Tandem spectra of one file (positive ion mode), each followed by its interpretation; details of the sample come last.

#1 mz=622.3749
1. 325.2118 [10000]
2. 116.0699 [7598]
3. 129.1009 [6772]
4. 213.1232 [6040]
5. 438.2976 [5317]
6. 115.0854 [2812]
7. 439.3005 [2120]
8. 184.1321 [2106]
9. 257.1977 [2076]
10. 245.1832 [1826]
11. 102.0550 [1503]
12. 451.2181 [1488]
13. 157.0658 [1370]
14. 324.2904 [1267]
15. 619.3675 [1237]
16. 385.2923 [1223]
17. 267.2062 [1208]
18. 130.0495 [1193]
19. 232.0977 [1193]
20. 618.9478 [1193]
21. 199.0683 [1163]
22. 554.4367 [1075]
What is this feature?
Low-mass fragments fit 116.0699 C5H10NO2+, 115.0854 C5H11N2O+, 102.0550 C4H8NO2+. No confident formula. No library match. Retention time: 456 s.

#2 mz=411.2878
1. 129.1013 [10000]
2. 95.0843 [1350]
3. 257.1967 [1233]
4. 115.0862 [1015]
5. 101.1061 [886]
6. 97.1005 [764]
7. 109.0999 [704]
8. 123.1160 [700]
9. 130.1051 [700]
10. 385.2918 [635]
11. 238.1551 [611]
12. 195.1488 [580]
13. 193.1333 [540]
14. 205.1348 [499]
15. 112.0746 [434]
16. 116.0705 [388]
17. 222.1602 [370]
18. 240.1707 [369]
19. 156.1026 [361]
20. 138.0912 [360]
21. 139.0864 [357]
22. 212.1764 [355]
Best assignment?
Low-mass fragments fit 115.0862 C5H11N2O+, 101.1061 C5H13N2+, 97.1005 C7H13+. No confident formula. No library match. Retention time: 408 s.

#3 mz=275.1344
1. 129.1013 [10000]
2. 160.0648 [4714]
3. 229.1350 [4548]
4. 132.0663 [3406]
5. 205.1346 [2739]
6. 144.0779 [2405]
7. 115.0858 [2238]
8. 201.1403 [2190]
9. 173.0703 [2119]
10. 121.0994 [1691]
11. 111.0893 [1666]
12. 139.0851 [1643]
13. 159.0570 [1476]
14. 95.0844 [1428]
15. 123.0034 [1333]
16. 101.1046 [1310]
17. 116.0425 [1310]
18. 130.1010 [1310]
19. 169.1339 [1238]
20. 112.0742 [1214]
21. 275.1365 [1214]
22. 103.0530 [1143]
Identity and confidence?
Low-mass fragments fit 115.0858 C5H11N2O+. No confident formula. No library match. Retention time: 436 s.

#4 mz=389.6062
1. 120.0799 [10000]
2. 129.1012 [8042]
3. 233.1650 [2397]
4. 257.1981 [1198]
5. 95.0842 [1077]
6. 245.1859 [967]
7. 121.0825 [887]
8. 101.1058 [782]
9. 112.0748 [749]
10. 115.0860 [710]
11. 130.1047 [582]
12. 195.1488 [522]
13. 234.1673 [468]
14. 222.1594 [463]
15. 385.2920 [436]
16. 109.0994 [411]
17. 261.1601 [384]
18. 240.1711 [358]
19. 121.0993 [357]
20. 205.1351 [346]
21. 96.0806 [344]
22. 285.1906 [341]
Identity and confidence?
Low-mass fragments fit 115.0860 C5H11N2O+, 101.1058 C5H13N2+. No confident formula. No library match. Retention time: 411 s.

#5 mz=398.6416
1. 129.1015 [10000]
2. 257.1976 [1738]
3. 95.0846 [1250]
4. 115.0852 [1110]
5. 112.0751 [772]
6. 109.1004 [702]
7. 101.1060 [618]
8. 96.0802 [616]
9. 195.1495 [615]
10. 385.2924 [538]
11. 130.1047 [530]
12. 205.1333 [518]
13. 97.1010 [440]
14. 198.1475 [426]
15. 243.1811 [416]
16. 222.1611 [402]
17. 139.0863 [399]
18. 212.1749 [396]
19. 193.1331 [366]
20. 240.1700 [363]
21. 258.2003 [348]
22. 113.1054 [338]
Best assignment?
Low-mass fragments fit 115.0852 C5H11N2O+, 101.1060 C5H13N2+. No confident formula. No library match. Retention time: 421 s.

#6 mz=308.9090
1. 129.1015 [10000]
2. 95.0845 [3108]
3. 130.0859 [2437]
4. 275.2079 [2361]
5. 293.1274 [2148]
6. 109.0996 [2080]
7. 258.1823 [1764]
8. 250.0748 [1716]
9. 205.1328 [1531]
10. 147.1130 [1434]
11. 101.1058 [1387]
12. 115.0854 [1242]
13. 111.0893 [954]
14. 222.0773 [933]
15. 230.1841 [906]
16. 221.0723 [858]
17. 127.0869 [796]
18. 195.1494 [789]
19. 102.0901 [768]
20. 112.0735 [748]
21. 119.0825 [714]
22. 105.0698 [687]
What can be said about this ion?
Low-mass fragments fit 101.1058 C5H13N2+. No confident formula. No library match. Retention time: 456 s.

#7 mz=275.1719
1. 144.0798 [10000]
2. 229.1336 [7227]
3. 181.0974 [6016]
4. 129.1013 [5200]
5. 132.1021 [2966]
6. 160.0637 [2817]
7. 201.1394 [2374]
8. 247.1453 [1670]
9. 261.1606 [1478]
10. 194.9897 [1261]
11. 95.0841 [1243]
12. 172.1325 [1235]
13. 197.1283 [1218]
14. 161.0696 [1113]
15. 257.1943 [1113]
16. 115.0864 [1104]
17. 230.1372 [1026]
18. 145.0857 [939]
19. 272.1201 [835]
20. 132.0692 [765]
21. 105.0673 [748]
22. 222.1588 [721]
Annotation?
Candidate ion formulas, none certain: C16H23N2O2+ 0.73. Top candidate: [M+H]+ of C16H22N2O2. Under C16H23N2O2+: peaks explained: 261.1606 C15H21N2O2+, 247.1453 C14H19N2O2+, 229.1336 C14H17N2O+, 201.1394 C13H17N2+, 197.1283 C10H17N2O2+, 181.0974 C9H13N2O2+, 172.1325 C9H18NO2+, 144.0798 C10H10N+, 132.1021 C6H14NO2+, 115.0864 C5H11N2O+, 95.0841 C7H11+. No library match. Retention time: 429 s.

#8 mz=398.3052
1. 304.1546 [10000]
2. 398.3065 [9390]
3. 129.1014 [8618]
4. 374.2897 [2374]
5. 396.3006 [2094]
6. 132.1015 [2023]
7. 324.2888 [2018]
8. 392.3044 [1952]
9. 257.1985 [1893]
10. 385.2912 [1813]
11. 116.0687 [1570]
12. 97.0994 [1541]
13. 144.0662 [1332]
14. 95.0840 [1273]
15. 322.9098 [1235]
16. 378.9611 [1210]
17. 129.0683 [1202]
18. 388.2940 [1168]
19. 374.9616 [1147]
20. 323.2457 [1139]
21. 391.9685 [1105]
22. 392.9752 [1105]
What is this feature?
Low-mass fragments fit 116.0687 C5H10NO2+, 97.0994 C7H13+. No confident formula. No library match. Retention time: 430 s.

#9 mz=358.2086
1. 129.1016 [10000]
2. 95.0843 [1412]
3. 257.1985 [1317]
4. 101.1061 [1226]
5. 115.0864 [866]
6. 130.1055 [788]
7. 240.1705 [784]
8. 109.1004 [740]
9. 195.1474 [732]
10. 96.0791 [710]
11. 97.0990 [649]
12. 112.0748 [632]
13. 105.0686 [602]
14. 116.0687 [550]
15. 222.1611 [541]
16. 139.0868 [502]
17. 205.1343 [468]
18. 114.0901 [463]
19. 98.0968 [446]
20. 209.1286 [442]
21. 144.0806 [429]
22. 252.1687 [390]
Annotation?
Low-mass fragments fit 116.0687 C5H10NO2+, 115.0864 C5H11N2O+, 101.1061 C5H13N2+, 97.0990 C7H13+. Candidate ion formulas, none certain: C20H28N3O3+ 0.12. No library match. Retention time: 426 s.

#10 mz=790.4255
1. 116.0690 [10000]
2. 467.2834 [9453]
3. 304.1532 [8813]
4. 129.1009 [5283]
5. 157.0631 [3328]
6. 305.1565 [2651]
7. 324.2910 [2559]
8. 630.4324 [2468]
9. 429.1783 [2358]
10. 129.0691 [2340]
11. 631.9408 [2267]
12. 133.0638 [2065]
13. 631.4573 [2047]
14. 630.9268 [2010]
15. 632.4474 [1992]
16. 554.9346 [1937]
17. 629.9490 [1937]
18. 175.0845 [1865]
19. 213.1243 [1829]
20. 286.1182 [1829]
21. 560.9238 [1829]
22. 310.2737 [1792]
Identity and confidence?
Low-mass fragments fit 116.0690 C5H10NO2+. No confident formula. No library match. Retention time: 436 s.

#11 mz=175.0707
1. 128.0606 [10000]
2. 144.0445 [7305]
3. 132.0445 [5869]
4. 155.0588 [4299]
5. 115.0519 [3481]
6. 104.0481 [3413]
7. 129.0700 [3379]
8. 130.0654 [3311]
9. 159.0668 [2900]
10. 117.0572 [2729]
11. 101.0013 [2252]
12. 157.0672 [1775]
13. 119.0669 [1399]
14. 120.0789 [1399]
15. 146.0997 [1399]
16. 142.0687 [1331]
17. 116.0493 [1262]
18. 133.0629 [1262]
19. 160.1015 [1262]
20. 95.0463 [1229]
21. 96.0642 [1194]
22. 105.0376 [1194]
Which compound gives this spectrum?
No confident formula. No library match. Retention time: 435 s.

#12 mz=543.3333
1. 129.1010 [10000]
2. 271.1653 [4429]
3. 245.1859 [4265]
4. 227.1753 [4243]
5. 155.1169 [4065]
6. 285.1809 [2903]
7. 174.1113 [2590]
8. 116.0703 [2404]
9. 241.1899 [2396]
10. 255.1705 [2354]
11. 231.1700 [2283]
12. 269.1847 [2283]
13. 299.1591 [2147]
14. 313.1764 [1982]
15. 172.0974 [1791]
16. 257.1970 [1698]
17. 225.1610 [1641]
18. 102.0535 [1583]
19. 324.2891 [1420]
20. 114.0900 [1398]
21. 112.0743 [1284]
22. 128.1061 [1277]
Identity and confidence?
Low-mass fragments fit 116.0703 C5H10NO2+, 102.0535 C4H8NO2+. No confident formula. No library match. Retention time: 439 s.

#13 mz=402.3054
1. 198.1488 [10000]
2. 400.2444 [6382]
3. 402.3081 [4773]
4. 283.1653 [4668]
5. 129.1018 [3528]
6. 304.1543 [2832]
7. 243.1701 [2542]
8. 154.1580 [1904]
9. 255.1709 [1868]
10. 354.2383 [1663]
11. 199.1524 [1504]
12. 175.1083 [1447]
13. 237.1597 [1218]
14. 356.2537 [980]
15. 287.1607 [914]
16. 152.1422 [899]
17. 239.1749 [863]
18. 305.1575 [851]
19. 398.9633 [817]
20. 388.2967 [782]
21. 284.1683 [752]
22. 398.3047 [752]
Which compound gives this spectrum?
Low-mass fragments fit 154.1580 C10H20N+. No confident formula. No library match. Retention time: 424 s.

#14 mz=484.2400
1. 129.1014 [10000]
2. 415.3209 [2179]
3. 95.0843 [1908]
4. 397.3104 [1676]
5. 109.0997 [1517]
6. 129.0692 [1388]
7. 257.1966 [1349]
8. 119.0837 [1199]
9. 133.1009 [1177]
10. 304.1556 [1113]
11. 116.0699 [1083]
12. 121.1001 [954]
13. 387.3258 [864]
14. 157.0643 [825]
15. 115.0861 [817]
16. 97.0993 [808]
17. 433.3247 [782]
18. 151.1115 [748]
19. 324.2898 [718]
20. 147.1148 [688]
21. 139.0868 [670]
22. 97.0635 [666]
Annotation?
Likely formula C26H33N3O6 ([M+H]+, ion C26H34N3O6+). A better scan would help confirm this. Confidence 0.85. Retention time: 435 s.
Peak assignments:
- 157.0643 = C11H9O+
- 151.1115 = C10H15O+
- 147.1148 = C11H15+
- 139.0868 = C7H11N2O+
- 133.1009 = C10H13+
- 129.0692 = C10H9+
- 121.1001 = C9H13+
- 119.0837 = C9H11+
- 116.0699 = C5H10NO2+
- 115.0861 = C5H11N2O+
- 109.0997 = C8H13+
- 97.0993 = C7H13+
- 97.0635 = C6H9O+
- 95.0843 = C7H11+

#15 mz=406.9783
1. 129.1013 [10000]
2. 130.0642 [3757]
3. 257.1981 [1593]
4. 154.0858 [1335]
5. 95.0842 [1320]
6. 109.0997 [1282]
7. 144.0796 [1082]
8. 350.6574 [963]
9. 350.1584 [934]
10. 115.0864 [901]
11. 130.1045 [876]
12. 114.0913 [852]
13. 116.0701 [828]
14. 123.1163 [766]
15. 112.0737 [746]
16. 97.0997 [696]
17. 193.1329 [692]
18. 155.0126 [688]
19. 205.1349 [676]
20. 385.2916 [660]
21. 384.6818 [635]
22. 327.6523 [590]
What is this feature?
Low-mass fragments fit 116.0701 C5H10NO2+, 115.0864 C5H11N2O+, 97.0997 C7H13+. No confident formula. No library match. Retention time: 445 s.

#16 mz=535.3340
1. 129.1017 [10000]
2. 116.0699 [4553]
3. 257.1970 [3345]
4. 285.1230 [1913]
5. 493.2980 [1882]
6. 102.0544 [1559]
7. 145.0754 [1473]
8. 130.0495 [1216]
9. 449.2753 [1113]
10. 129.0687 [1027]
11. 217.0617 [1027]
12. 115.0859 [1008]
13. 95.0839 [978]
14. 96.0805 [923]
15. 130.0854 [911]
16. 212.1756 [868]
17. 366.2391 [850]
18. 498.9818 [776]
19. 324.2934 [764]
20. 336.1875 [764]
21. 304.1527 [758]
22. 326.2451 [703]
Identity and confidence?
Low-mass fragments fit 116.0699 C5H10NO2+, 115.0859 C5H11N2O+, 102.0544 C4H8NO2+. No confident formula. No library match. Retention time: 421 s.

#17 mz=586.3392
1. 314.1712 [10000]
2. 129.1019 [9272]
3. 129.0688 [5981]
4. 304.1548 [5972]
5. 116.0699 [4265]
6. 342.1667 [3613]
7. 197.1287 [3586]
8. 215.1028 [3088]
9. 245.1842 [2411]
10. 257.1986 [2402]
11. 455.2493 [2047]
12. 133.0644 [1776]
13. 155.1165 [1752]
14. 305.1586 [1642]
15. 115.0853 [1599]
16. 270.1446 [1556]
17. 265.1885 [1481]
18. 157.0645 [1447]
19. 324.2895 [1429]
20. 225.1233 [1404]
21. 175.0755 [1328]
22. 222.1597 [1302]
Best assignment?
Low-mass fragments fit 116.0699 C5H10NO2+, 115.0853 C5H11N2O+. No confident formula. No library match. Retention time: 434 s.

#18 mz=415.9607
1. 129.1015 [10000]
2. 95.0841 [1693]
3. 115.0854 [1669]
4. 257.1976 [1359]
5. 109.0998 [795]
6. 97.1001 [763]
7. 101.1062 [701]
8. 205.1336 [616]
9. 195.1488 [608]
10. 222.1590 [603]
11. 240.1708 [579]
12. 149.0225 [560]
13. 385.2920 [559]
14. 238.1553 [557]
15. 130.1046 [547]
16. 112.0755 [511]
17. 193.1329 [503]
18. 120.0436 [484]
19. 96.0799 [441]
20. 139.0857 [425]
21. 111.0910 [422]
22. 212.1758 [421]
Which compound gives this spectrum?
Low-mass fragments fit 115.0854 C5H11N2O+, 101.1062 C5H13N2+, 97.1001 C7H13+. No confident formula. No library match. Retention time: 420 s.

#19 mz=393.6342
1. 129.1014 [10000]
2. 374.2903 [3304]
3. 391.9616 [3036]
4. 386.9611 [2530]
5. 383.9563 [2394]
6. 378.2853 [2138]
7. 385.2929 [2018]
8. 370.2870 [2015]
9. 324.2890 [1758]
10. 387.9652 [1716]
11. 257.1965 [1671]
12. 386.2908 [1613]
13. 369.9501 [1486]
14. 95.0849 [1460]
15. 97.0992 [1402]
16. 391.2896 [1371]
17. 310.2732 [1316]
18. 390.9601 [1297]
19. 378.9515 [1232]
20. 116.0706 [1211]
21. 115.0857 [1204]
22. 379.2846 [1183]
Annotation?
Low-mass fragments fit 116.0706 C5H10NO2+, 115.0857 C5H11N2O+, 97.0992 C7H13+. No confident formula. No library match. Retention time: 405 s.

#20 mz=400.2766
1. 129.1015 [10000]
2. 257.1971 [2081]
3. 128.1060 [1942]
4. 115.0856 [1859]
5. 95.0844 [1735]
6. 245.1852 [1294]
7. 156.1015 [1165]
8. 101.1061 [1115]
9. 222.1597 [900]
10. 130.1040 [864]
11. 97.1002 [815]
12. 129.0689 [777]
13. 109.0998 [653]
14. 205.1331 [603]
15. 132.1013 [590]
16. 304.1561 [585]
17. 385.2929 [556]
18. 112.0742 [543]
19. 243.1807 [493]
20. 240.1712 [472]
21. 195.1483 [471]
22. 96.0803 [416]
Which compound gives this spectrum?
Likely formula C20H37N3O5 ([M+H]+, ion C20H38N3O5+). Confidence 0.78. Retention time: 414 s.
Peak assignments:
- 245.1852 = C12H25N2O3+
- 222.1597 = C12H20N3O+
- 205.1331 = C12H17N2O+
- 195.1483 = C11H19N2O+
- 156.1015 = C8H14NO2+
- 132.1013 = C6H14NO2+
- 129.0689 = C10H9+
- 128.1060 = C7H14NO+
- 115.0856 = C5H11N2O+
- 112.0742 = C6H10NO+
- 109.0998 = C8H13+
- 101.1061 = C5H13N2+
- 97.1002 = C7H13+
- 96.0803 = C6H10N+
- 95.0844 = C7H11+

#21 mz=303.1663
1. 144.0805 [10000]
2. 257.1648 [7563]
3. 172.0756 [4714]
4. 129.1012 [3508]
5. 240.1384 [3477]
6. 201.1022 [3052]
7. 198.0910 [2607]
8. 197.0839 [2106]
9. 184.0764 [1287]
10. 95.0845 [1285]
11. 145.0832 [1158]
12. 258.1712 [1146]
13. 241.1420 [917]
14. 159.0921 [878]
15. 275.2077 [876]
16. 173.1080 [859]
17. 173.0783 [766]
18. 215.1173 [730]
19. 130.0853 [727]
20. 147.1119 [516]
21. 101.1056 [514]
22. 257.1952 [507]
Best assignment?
Ion formula probably C17H23N2O3+. Confidence 0.77. Retention time: 444 s.
Peak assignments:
- 257.1648 = C16H21N2O+
- 240.1384 = C16H18NO+
- 215.1173 = C13H15N2O+
- 201.1022 = C12H13N2O+
- 198.0910 = C13H12NO+
- 184.0764 = C12H10NO+
- 173.1080 = C11H13N2+
- 172.0756 = C11H10NO+
- 159.0921 = C10H11N2+
- 147.1119 = C6H15N2O2+
- 144.0805 = C10H10N+
- 130.0853 = C6H12NO2+
- 101.1056 = C5H13N2+
- 95.0845 = C7H11+

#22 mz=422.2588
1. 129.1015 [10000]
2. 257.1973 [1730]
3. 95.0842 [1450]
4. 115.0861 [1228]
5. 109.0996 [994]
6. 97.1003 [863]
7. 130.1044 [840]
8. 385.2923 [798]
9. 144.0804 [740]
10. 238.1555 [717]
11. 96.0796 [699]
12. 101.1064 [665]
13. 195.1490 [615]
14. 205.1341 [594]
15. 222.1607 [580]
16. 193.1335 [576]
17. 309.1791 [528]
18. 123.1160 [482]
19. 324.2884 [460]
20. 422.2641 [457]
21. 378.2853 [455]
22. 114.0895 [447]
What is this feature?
Likely formula C20H37N3O5 ([M+Na]+, ion C20H37N3NaO5+). Another ion of the same compound would help confirm this. Confidence 0.70. Retention time: 416 s.
Peak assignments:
- 422.2641 = C20H37N3NaO5+ precursor
- 205.1341 = C12H17N2O+
- 195.1490 = C11H19N2O+
- 193.1335 = C11H17N2O+
- 144.0804 = C10H10N+
- 123.1160 = C9H15+
- 115.0861 = C5H11N2O+
- 114.0895 = C6H12NO+
- 101.1064 = C5H13N2+
- 97.1003 = C7H13+

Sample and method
Sample origin: Photorhabdus or Xenorhabdus
MS platform: impact
Preparation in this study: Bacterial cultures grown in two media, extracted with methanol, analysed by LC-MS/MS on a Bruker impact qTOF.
Material: bacterial culture extract
Extract: methanol
Method: Bruker impact qTOF LC-MS/MS
Title: PhotoXeno Thai screen
